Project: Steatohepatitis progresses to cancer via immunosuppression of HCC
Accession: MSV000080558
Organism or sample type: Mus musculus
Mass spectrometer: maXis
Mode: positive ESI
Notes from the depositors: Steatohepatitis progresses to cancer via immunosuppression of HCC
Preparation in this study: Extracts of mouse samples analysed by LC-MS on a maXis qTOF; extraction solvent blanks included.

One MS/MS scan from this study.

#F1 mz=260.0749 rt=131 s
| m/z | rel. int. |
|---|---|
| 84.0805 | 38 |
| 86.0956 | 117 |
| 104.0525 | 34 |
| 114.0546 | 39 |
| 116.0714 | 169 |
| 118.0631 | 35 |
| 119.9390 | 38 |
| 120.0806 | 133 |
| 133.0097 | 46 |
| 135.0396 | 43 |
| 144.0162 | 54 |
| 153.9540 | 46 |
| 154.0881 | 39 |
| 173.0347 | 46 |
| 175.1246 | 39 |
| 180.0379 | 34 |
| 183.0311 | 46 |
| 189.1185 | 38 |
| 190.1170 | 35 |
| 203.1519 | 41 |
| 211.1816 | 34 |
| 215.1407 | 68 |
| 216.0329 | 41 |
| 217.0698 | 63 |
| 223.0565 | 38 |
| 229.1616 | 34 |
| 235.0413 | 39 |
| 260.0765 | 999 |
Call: Neutral losses: HNCO to 217.0698. Tentative formulas, best first: C14H14NO2S+ (42% of fragment height). If right, neutral C14H13NO2S, [M+H]+. Assuming C14H14NO2S+: peaks explained: 217.0698 C13H13OS+, 120.0806 C8H10N+, 114.0546 C5H8NO2+.
